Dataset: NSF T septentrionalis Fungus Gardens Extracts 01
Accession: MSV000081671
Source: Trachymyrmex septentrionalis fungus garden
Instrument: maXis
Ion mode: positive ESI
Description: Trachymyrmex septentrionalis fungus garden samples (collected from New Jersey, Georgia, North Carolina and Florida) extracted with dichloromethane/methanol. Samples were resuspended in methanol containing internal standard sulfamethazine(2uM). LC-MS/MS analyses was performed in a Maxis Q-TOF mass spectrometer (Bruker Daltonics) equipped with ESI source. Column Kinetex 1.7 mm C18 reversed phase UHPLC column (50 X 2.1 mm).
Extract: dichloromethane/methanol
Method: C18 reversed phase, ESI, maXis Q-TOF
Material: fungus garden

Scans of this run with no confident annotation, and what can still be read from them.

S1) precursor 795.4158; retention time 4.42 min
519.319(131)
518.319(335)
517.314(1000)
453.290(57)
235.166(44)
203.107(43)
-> Tentative composition C41H63O15+. Confidence 0.57.
Peak formulas, by exact mass: 203.107 = C13H15O2+; 517.314 = C30H45O7+

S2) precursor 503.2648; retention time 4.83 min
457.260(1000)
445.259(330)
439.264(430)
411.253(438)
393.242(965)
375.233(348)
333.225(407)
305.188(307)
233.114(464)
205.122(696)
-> Tentative composition C28H39O8+. A better scan would help confirm this.

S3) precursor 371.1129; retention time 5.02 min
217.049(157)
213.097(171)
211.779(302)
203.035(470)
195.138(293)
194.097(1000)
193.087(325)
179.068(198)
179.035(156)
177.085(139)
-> Tentative composition C20H19O7+. A better scan would help confirm this. Some main peaks are unassigned, so the spectrum may be mixed.

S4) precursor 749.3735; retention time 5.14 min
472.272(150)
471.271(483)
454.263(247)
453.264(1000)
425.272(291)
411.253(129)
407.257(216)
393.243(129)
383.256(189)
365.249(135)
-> Tentative composition C39H57O14+. Confidence 0.58.
Peak formulas, by exact mass: 365.249 = C25H33O2+; 383.256 = C25H35O3+; 393.243 = C26H33O3+; 407.257 = C27H35O3+; 411.253 = C26H35O4+; 453.264 = C28H37O5+

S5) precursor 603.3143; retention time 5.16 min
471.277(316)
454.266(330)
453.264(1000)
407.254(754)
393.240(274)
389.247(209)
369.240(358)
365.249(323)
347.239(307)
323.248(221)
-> Tentative composition C33H47O10+. A better scan would help confirm this.

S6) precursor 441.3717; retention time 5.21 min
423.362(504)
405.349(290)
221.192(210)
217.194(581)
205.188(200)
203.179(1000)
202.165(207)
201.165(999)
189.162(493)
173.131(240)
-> The ion is C30H49O2+.

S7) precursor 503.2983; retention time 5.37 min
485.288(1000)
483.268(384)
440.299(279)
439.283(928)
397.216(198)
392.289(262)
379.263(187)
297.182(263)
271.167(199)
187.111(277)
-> Mass differences fit H2O to 485.288, CH2O2 + H2O to 439.283. No confident formula. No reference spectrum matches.

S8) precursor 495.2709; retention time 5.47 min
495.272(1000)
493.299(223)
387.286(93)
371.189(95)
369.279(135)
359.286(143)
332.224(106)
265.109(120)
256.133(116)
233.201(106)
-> Tentative composition C28H40NaO6+. Another ion of the same compound would help confirm this.

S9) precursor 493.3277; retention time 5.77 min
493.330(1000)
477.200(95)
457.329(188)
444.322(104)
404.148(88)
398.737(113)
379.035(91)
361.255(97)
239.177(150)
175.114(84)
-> Tentative composition C30H46NaO4+.

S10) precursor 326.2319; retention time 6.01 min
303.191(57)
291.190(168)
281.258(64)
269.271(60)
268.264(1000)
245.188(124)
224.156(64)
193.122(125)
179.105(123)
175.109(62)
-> Tentative composition C18H32NO4+. Some main peaks are unassigned, so the spectrum may be mixed.

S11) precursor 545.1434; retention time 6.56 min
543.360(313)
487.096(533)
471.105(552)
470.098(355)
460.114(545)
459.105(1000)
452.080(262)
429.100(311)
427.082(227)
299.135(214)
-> Tentative composition C30H25O10+.

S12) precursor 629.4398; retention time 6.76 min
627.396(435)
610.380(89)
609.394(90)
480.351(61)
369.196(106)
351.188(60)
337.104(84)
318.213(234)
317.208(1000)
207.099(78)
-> Tentative composition C36H62NaO7+. Another ion of the same compound would help confirm this. Confidence 0.63.
Peak formulas, by exact mass: 207.099 = C10H16NaO3+; 317.208 = C18H30NaO3+

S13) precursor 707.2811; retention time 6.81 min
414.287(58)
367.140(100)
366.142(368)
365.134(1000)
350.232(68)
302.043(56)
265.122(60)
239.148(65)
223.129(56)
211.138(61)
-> Tentative composition C40H44NaO10+. Confidence 0.57.
Peak formulas, by exact mass: 239.148 = C10H23O6+; 265.122 = C18H17O2+; 365.134 = C20H22NaO5+; 366.142 = C20H23NaO5+•

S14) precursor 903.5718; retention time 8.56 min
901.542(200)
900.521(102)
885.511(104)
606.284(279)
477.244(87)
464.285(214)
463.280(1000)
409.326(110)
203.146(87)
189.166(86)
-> Tentative composition C56H80NaO8+. Another ion of the same compound would help confirm this.

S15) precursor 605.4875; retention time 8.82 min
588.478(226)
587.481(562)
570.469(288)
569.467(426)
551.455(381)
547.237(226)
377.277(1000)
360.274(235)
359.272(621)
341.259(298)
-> Tentative composition C36H65N2O5+.

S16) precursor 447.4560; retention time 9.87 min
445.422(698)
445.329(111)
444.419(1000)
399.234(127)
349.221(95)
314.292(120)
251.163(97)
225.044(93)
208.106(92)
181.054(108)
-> Tentative composition C31H59O+. Another ion of the same compound would help confirm this. Some main peaks are unassigned, so the spectrum may be mixed.

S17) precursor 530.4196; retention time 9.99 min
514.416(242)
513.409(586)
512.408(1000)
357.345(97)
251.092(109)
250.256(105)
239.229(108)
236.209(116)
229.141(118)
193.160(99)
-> Tentative composition C33H56NO4+.

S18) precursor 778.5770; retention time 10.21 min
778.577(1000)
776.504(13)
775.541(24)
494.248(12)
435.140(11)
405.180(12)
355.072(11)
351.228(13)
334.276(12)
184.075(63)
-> Tentative composition C45H81NO7P+. A better scan would help confirm this.

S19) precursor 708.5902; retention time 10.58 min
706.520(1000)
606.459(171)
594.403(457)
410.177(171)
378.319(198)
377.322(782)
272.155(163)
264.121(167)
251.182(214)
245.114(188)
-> Tentative composition C46H78NO4+. A better scan would help confirm this.

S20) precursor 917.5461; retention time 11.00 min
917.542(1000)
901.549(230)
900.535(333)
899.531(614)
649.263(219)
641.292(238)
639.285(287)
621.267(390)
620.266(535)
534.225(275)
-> Tentative composition C47H81O17+.
